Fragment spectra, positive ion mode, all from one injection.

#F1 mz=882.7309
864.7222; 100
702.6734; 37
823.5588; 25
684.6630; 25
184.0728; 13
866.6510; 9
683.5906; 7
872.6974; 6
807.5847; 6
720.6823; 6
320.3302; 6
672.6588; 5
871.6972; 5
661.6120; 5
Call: Precursor loses H2O to 864.7222, C6H12O6 to 702.6734. Eluted at 522 s.

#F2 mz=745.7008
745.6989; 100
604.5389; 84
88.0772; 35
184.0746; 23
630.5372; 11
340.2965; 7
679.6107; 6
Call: Low-mass fragments fit 88.0772 C4H10NO+. Tentative formulas, best first: C44H93N2O6+ 0.19. Eluted at 562 s.

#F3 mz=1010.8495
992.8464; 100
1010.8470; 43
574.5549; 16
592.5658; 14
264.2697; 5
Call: [M+H]+ of C60H115NO10; a weak lead is CCCCCCCCCCCC=CC(O)C(COC1OC(CO)C(O)C(O)C1OC(=O)CCCCCCCCCCCCCCC)NC(=O)C(O)CCCCCCCCCCCCCCCCCCCC or something close to it. Likely class: Sphingolipids. Confidence 0.53. Eluted at 568 s.
Ranked candidates for C60H115NO10 [M+H]+: CCCCCCCCCCCCCC=CC(O)C(COC1OC(CO)C(O)C(O)C1OC(=O)CCCCCCCCCCCCCCC)NC(=O)C(O)CCCCCCCCCCCCCCCCCC: 27% | CCCCCCCCCCCC=CC(O)C(COC1OC(CO)C(O)C(O)C1OC(=O)CCCCCCCCCCCCCCC)NC(=O)C(O)CCCCCCCCCCCCCCCCCCCC: 3% | none of these: 70%
Annotated peaks: 264.2697 C18H34N+ | 574.5549 C38H72NO2+ | 592.5658 C38H74NO3+ | 992.8464 C60H114NO9+

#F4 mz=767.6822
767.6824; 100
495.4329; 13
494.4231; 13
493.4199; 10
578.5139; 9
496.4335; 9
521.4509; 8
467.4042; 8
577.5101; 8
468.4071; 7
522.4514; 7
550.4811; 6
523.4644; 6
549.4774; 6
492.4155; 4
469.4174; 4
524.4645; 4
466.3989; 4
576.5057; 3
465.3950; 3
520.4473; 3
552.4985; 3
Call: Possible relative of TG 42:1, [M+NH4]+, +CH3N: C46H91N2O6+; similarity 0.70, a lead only. Eluted at 577 s.

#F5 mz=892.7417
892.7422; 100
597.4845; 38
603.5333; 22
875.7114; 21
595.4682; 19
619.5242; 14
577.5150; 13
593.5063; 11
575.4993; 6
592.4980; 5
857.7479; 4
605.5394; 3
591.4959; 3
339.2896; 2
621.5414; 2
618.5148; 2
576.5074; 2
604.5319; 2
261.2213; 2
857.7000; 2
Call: Ion formula C57H98NO6+; adduct and structure open. Eluted at 580 s.

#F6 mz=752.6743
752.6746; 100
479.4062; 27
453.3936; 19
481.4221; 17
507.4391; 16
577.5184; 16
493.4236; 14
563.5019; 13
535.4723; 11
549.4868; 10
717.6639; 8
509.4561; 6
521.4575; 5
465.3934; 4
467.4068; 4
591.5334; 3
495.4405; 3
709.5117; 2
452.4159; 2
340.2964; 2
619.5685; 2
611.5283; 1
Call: Ion formula C46H90NO6+; adduct and structure open. Confidence 1.00. Eluted at 582 s.
Annotated peaks: 453.3936 C28H53O4+ | 465.3934 C29H53O4+ | 493.4236 C31H57O4+ | 495.4405 C31H59O4+ | 507.4391 C32H59O4+ | 509.4561 C32H61O4+ | 521.4575 C33H61O4+ | 535.4723 C34H63O4+ | 549.4868 C35H65O4+ | 563.5019 C36H67O4+ | 577.5184 C37H69O4+ | 591.5334 C38H71O4+ | 611.5283 C37H71O6+ | 619.5685 C40H75O4+ | 717.6639 C46H87NO4+• | 752.6746 C46H90NO6+ precursor

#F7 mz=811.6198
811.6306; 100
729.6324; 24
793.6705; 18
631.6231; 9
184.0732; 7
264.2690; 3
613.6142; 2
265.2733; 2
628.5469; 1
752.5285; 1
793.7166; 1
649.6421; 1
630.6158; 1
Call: Ion formula probably C49H88KO6+. Another ion of the same compound would help confirm this. Eluted at 582 s.

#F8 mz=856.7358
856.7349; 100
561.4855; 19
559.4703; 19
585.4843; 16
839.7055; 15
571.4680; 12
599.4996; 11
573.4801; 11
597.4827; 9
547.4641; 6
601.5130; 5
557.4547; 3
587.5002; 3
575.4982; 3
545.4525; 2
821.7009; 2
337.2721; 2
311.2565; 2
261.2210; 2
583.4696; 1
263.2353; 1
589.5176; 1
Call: Ion formula C54H98NO6+; adduct and structure open. Eluted at 598 s.

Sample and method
Sample origin: Mus musculus
Material: sciatic nerve
Genotype: wild type
Time: 36 weeks of age
Method: QTOF positive mode
Treatment: control diet
Strain: BTBR
Study: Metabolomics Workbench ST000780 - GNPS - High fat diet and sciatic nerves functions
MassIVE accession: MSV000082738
